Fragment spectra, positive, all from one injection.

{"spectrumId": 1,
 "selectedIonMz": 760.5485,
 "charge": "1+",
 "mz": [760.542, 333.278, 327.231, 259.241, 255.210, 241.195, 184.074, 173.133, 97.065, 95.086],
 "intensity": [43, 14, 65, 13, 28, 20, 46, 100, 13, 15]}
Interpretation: Best ion formula, uncertain: C41H79NO9P+. Class: Glycerophospholipids. RT = 6.8 min.
Peak assignments: 760.542 = C41H79NO9P+ (precursor); 255.210 = C19H27+; 241.195 = C18H25+; 184.074 = C5H15NO4P+; 173.133 = C13H17+; 97.065 = C6H9O+; 95.086 = C7H11+

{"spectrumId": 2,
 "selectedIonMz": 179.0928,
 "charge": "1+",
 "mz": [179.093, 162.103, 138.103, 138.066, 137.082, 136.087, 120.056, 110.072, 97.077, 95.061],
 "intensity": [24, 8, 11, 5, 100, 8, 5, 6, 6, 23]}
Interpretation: C8H11N4O+; most likely C8H10N4O as [M+H]+. No structure assigned. RT = 6.2 min.
Peak assignments: 179.093 = C8H11N4O+ (precursor); 138.066 = C6H8N3O+ (loss of C2H3N); 137.082 = C6H9N4+ (loss of C2H2O); 136.087 = C7H10N3+ (loss of HNCO); 120.056 = C6H6N3+ (loss of C2H5NO); 110.072 = C5H8N3+ (loss of C3H3NO); 97.077 = C5H9N2+ (loss of C3H2N2O); 95.061 = C5H7N2+ (loss of C3H4N2O)

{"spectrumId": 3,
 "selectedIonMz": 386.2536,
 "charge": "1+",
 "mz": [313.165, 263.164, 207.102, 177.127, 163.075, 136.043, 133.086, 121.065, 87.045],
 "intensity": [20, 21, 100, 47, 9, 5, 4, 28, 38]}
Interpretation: [M+NH4]+ of C20H32O6, probably Cc1cc(CCC(=O)OCCOCCOCCO)cc(C(C)(C)C)c1O. Class: Benzene and substituted derivatives. RT = 6.1 min.
Peak assignments: 313.165 = C16H25O6+ (loss of C4H11N); 207.102 = C12H15O3+ (loss of C8H21NO3); 177.127 = C12H17O+; 163.075 = C10H11O2+; 133.086 = C6H13O3+; 121.065 = C8H9O+; 87.045 = C4H7O2+
Ranked candidates for C20H32O6 [M+NH4]+: Cc1cc(CCC(=O)OCCOCCOCCO)cc(C(C)(C)C)c1O, p=0.72; other, p=0.28

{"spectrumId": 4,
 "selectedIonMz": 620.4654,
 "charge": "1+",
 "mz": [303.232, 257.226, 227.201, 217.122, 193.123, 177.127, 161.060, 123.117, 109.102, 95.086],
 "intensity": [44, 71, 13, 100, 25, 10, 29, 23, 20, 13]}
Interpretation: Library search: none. No confident formula. Fragments with one fitting formula: 123.117 C9H15+, 109.102 C8H13+, 95.086 C7H11+. RT = 6.4 min

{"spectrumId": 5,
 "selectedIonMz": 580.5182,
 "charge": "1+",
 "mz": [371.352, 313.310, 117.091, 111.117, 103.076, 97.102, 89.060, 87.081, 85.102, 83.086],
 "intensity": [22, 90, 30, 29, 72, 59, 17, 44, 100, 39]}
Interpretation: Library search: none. No confident formula. Fragments with one fitting formula: 111.117 C8H15+, 103.076 C5H11O2+, 97.102 C7H13+, 89.060 C4H9O2+, 87.081 C5H11O+, 85.102 C6H13+, 83.086 C6H11+. Often a marker: 89.060 (polyethylene glycol unit); isomers are possible. RT = 6.2 min

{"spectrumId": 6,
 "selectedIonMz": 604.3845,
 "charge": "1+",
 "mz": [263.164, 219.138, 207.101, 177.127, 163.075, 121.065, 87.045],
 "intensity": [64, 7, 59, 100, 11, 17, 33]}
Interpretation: [M+NH4]+ of C34H50O8, probably Cc1cc(CCC(=O)OCCOCCOCCOC(=O)CCc2cc(C)c(O)c(C(C)(C)C)c2)cc(C(C)(C)C)c1O. Class: Benzene and substituted derivatives. RT = 6.2 min.
Peak assignments: 263.164 = C16H23O3+; 219.138 = C14H19O2+; 207.101 = C12H15O3+; 177.127 = C12H17O+; 163.075 = C10H11O2+; 121.065 = C8H9O+; 87.045 = C4H7O2+
Ranked candidates for C34H50O8 [M+NH4]+: Cc1cc(CCC(=O)OCCOCCOCCOC(=O)CCc2cc(C)c(O)c(C(C)(C)C)c2)cc(C(C)(C)C)c1O, p=0.85; other, p=0.15

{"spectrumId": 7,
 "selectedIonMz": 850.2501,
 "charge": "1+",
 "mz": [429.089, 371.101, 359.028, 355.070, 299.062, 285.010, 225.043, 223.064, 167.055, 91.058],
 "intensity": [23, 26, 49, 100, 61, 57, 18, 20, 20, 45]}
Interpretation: Likely siloxane background ion. RT = 6.8 min

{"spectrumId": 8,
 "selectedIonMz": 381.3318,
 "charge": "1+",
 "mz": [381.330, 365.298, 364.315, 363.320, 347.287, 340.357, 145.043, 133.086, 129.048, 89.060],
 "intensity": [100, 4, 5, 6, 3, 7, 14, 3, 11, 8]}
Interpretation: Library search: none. No confident formula. Fragments with one fitting formula: 89.060 C4H9O2+. Often a marker: 89.060 (polyethylene glycol unit); isomers are possible. RT = 6.3 min

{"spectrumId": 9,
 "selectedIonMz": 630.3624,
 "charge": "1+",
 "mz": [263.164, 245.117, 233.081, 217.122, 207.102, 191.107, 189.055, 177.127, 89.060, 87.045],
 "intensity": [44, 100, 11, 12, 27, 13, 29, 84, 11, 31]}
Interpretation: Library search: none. Tentative formulas, best first: C35H52NO9+ (score 0.18, explains 90%). Fragments with one fitting formula: 89.060 C4H9O2+, 87.045 C4H7O2+. RT = 6.0 min

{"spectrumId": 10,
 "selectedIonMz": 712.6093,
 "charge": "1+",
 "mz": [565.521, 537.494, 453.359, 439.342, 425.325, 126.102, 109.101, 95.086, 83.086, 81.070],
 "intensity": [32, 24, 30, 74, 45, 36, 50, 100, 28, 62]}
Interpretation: Best ion formula, uncertain: C42H82NO7+. RT = 6.7 min.
Peak assignments: 565.521 = C36H69O4+ (loss of C6H13NO3); 453.359 = C27H49O5+; 439.342 = C26H47O5+; 425.325 = C25H45O5+; 109.101 = C8H13+; 95.086 = C7H11+; 83.086 = C6H11+; 81.070 = C6H9+

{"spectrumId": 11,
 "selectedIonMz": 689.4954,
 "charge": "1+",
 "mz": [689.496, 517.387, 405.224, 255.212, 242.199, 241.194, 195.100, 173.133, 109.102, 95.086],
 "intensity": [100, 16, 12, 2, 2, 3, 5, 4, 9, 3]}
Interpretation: Best ion formula, uncertain: C39H70NaO8+. RT = 6.4 min.
Peak assignments: 689.496 = C39H70NaO8+ (precursor); 517.387 = C30H54NaO5+ (loss of C9H16O3); 405.224 = C21H34NaO6+; 255.212 = C19H27+; 195.100 = C9H16NaO3+; 173.133 = C13H17+; 109.102 = C8H13+; 95.086 = C7H11+

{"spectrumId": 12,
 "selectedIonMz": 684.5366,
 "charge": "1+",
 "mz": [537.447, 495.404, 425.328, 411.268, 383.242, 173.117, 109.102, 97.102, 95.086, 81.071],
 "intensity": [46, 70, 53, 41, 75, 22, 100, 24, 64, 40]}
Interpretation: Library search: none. No confident formula. Fragments with one fitting formula: 109.102 C8H13+, 97.102 C7H13+, 95.086 C7H11+, 81.071 C6H9+. RT = 6.5 min

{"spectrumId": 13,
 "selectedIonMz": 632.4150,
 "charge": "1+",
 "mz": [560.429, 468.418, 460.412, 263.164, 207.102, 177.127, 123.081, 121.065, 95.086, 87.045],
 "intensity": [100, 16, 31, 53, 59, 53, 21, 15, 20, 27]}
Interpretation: Best ion formula, uncertain: C36H58NO8+. RT = 6.0 min.
Peak assignments: 263.164 = C16H23O3+; 207.102 = C12H15O3+; 177.127 = C12H17O+; 123.081 = C8H11O+; 121.065 = C8H9O+; 95.086 = C7H11+; 87.045 = C4H7O2+

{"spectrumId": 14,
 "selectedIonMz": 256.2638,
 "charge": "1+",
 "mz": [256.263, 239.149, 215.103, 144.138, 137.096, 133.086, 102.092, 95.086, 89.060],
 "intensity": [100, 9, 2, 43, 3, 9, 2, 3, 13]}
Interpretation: C16H34NO+; most likely C16H33NO as [M+H]+. No structure assigned. RT = 6.1 min.
Peak assignments: 256.263 = C16H34NO+ (precursor); 144.138 = C8H18NO+ (loss of C8H16); 102.092 = C5H12NO+ (loss of C11H22); 95.086 = C7H11+ (loss of C9H23NO)
Ranked candidates for C16H33NO [M+H]+: N-octyloctanamide, CCCCCCCCNC(=O)CCCCCCC, p=0.17; N-(6-methylheptyl)octanamide, CCCCCCCC(=O)NCCCCCC(C)C, p=0.03; other, p=0.80

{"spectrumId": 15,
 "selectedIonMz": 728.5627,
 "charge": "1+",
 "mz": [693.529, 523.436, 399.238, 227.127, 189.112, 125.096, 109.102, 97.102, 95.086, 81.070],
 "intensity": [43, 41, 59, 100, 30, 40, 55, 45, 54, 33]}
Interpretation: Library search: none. No confident formula. Losses from the precursor: H2O + NH3 to 693.529. Fragments with one fitting formula: 109.102 C8H13+, 97.102 C7H13+, 95.086 C7H11+, 81.070 C6H9+. RT = 6.7 min

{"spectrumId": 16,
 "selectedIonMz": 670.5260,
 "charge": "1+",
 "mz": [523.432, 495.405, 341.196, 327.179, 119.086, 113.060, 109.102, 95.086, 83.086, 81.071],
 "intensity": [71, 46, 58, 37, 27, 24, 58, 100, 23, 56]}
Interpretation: Best ion formula, uncertain: C38H72NO8+. RT = 6.5 min.
Peak assignments: 495.405 = C30H55O5+ (loss of C8H17NO3); 341.196 = C18H29O6+; 119.086 = C9H11+; 113.060 = C6H9O2+; 109.102 = C8H13+; 95.086 = C7H11+; 83.086 = C6H11+; 81.071 = C6H9+

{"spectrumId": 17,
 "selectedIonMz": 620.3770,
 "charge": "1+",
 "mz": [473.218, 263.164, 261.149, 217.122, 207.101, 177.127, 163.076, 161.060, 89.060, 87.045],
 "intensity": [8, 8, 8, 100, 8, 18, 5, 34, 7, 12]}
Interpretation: C34H54NO9+; most likely C34H50O9 as [M+NH4]+. No structure assigned. RT = 6.0 min.
Peak assignments: 263.164 = C16H23O3+; 261.149 = C16H21O3+; 217.122 = C14H17O2+; 207.101 = C12H15O3+; 177.127 = C12H17O+; 163.076 = C10H11O2+; 161.060 = C10H9O2+; 87.045 = C4H7O2+

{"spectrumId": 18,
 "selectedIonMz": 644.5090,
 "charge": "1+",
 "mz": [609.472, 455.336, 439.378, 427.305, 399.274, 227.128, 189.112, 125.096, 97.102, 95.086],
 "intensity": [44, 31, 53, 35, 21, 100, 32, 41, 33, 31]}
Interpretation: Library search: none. Tentative formulas, best first: C36H70NO8+ (score 0.78, explains 97%). If C36H70NO8+: main product ions: 609.472 C36H65O7+, 455.336 C26H47O6+, 439.378 C27H51O4+, 427.305 C24H43O6+, 399.274 C22H39O6+, 227.128 C12H19O4+, 189.112 C9H17O4+, 125.096 C8H13O+, 97.102 C7H13+, 95.086 C7H11+. Losses from the precursor: H2O + NH3 to 609.472. RT = 6.5 min

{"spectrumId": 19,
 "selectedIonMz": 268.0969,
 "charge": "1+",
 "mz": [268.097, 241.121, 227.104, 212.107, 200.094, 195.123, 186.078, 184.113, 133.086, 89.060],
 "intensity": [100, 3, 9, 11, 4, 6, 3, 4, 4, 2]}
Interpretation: Best ion formula, uncertain: C16H14NO3+. RT = 6.7 min

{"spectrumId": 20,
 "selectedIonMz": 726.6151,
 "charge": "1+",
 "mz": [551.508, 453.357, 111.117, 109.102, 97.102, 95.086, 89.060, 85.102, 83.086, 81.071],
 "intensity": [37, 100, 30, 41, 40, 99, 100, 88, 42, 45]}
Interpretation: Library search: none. No confident formula. Fragments with one fitting formula: 111.117 C8H15+, 109.102 C8H13+, 97.102 C7H13+, 95.086 C7H11+, 89.060 C4H9O2+, 85.102 C6H13+, 83.086 C6H11+, 81.071 C6H9+. Often a marker: 89.060 (polyethylene glycol unit); isomers are possible. RT = 6.3 min

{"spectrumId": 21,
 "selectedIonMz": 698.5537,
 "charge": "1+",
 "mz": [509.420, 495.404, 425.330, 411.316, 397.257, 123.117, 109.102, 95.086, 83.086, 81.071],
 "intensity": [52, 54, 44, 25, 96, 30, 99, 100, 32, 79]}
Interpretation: Best ion formula, uncertain: C40H76NO8+. RT = 6.9 min.
Peak assignments: 509.420 = C31H57O5+ (loss of C9H19NO3); 495.404 = C30H55O5+; 123.117 = C9H15+; 109.102 = C8H13+; 95.086 = C7H11+; 83.086 = C6H11+; 81.071 = C6H9+

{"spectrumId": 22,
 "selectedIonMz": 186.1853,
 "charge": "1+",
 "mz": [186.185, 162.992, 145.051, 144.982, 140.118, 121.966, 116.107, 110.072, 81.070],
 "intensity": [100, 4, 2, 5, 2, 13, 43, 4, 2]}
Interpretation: Best ion formula, uncertain: C11H24NO+. The call may need more than this one scan. RT = 6.2 min.
Peak assignments: 186.185 = C11H24NO+ (precursor); 116.107 = C6H14NO+ (loss of C5H10); 81.070 = C6H9+ (loss of C5H15NO)
Ranked candidates for C11H23NO [M+H]+: 4-methyl-N-(2-methylbutyl)pentanamide, CCC(C)CNC(=O)CCC(C)C, p=0.13; CCC(C)CNC(=O)C(C)C(C)C (in silico), p=0.05; other, p=0.82

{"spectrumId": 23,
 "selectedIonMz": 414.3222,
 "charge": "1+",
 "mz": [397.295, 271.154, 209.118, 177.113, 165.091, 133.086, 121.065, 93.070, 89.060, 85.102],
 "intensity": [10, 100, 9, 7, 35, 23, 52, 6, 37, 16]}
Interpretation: C23H44NO5+; most likely C23H40O5 as [M+NH4]+. No structure assigned. RT = 6.1 min.
Peak assignments: 397.295 = C23H41O5+ (loss of NH3); 271.154 = C14H23O5+ (loss of C9H21N); 209.118 = C12H17O3+; 165.091 = C10H13O2+; 121.065 = C8H9O+; 93.070 = C7H9+; 85.102 = C6H13+
Ranked candidates for C23H40O5 [M+NH4]+: CCCCCCC(C)(C)c1ccc(OCCOCCOCCOCCO)cc1, p=0.30; other, p=0.70

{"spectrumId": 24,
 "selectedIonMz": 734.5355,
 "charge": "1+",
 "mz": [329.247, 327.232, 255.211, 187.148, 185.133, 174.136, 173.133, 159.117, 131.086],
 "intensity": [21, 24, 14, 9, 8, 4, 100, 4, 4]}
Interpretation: Best ion formula, uncertain: C46H72NO6+. RT = 6.7 min.
Peak assignments: 329.247 = C22H33O2+; 327.232 = C22H31O2+; 255.211 = C19H27+; 187.148 = C14H19+; 185.133 = C14H17+; 173.133 = C13H17+; 159.117 = C12H15+; 131.086 = C10H11+

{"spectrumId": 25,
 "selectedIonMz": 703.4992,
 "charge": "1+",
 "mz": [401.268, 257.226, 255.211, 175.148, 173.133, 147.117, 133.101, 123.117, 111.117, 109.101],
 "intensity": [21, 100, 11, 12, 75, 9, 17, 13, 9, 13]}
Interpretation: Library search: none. No confident formula. Fragments with one fitting formula: 173.133 C13H17+, 147.117 C11H15+, 133.101 C10H13+, 123.117 C9H15+, 111.117 C8H15+, 109.101 C8H13+. RT = 6.1 min

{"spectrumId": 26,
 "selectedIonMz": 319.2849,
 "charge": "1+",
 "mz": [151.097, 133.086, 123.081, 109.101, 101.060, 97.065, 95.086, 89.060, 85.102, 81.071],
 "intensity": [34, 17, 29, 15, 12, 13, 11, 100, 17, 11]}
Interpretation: Likely Triethylene Glycol Monododecyl Ether, CCCCCCCCCCCCOCCOCCOCCO or a close isomer (C18H38O4, [M+H]+). RT = 6.3 min.
Peak assignments: 151.097 = C6H15O4+ (loss of C12H24); 123.081 = C8H11O+ (loss of C10H28O3); 109.101 = C8H13+; 101.060 = C5H9O2+; 97.065 = C6H9O+; 95.086 = C7H11+; 85.102 = C6H13+; 81.071 = C6H9+
Ranked candidates for C18H38O4 [M+H]+: Triethylene Glycol Monododecyl Ether, CCCCCCCCCCCCOCCOCCOCCO, p=0.38; other, p=0.62

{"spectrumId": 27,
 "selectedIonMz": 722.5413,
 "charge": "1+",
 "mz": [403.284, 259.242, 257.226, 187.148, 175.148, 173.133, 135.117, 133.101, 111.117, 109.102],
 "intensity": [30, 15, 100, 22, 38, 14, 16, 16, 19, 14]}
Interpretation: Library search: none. No confident formula. Fragments with one fitting formula: 173.133 C13H17+, 135.117 C10H15+, 133.101 C10H13+, 111.117 C8H15+, 109.102 C8H13+. RT = 6.5 min

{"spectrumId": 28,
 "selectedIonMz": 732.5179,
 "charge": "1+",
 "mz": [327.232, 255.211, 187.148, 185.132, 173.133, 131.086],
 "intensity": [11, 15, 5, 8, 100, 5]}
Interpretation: Tentatively CC(C)c1ccc2c(c1)CCC1C(C)(C(=O)OCCOCCOCCOC(=O)C3(C)CCCC4(C)c5ccc(C(C)C)cc5CCC34)CCCC21C (C46H66O6, [M+NH4]+). Class: Prenol lipids. RT = 6.5 min.
Peak assignments: 327.232 = C22H31O2+; 255.211 = C19H27+; 187.148 = C14H19+; 185.132 = C14H17+; 173.133 = C13H17+; 131.086 = C10H11+
Ranked candidates for C46H66O6 [M+NH4]+: CC(C)c1ccc2c(c1)CCC1C(C)(C(=O)OCCOCCOCCOC(=O)C3(C)CCCC4(C)c5ccc(C(C)C)cc5CCC34)CCCC21C, p=0.64; other, p=0.36

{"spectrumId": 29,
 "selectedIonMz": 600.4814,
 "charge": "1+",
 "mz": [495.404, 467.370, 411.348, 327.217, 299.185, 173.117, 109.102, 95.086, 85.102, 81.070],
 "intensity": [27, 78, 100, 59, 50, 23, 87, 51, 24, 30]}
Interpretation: Best ion formula, uncertain: C34H66NO7+. RT = 6.5 min.
Peak assignments: 495.404 = C30H55O5+ (loss of C4H11NO2); 411.348 = C25H47O4+ (loss of C9H19NO3); 327.217 = C18H31O5+; 299.185 = C16H27O5+; 173.117 = C9H17O3+; 109.102 = C8H13+; 95.086 = C7H11+; 85.102 = C6H13+; 81.070 = C6H9+

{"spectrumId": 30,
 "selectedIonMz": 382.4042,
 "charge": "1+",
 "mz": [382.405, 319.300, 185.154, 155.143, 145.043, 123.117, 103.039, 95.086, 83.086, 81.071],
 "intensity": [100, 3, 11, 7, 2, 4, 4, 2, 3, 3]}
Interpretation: Best ion formula, uncertain: C25H52NO+. RT = 6.1 min

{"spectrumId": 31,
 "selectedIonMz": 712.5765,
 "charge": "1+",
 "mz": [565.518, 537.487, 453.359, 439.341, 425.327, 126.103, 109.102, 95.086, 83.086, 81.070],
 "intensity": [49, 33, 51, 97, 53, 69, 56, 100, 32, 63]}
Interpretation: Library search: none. No confident formula. Fragments with one fitting formula: 126.103 C6H12N3+, 109.102 C8H13+, 95.086 C7H11+, 83.086 C6H11+, 81.070 C6H9+. RT = 6.4 min

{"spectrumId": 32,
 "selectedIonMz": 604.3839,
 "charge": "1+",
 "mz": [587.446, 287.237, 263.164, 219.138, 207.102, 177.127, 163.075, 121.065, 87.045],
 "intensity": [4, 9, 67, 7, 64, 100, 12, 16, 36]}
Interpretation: [M+NH4]+ of C34H50O8, probably Cc1cc(CCC(=O)OCCOCCOCCOC(=O)CCc2cc(C)c(O)c(C(C)(C)C)c2)cc(C(C)(C)C)c1O. Class: Benzene and substituted derivatives. RT = 6.8 min.
Peak assignments: 287.237 = C20H31O+; 263.164 = C16H23O3+; 219.138 = C14H19O2+; 207.102 = C12H15O3+; 177.127 = C12H17O+; 163.075 = C10H11O2+; 121.065 = C8H9O+; 87.045 = C4H7O2+
Ranked candidates for C34H50O8 [M+NH4]+: Cc1cc(CCC(=O)OCCOCCOCCOC(=O)CCc2cc(C)c(O)c(C(C)(C)C)c2)cc(C(C)(C)C)c1O, p=0.84; other, p=0.16

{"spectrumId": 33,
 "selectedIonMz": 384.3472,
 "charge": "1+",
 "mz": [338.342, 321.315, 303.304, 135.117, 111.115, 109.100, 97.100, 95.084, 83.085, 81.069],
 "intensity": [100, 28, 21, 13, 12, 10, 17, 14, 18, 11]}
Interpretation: C23H46NO3+; most likely C23H45NO3 as [M+H]+. No structure assigned. RT = 6.8 min.
Peak assignments: 338.342 = C22H44NO+ (loss of CH2O2); 321.315 = C22H41O+ (loss of CH5NO2); 303.304 = C22H39+ (loss of CH7NO3); 135.117 = C10H15+

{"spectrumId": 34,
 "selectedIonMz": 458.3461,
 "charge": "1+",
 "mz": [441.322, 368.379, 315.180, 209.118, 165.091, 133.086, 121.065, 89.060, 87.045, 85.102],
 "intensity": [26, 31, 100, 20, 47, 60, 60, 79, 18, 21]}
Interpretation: [M+NH4]+ of C25H44O6; a weak lead is CCCCCCCCCc1ccc(OCCOCCOCCOCCOCCO)cc1 or something close to it. Class: Benzene and substituted derivatives. RT = 6.2 min.
Peak assignments: 441.322 = C25H45O6+ (loss of NH3); 315.180 = C16H27O6+ (loss of C9H21N); 209.118 = C12H17O3+; 165.091 = C10H13O2+; 121.065 = C8H9O+; 87.045 = C4H7O2+; 85.102 = C6H13+
Ranked candidates for C25H44O6 [M+NH4]+: CCCCCCC(C)(C)c1ccc(OCCOCCOCCOCCOCCO)cc1, p=0.28; CCCCCCCCCc1ccc(OCCOCCOCCOCCOCCO)cc1, p=0.14; other, p=0.58

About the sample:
Instrument: Q Exactive
Preparation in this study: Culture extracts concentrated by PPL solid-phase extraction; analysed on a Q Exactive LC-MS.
Sample metadata: run type: pooled QC
Title: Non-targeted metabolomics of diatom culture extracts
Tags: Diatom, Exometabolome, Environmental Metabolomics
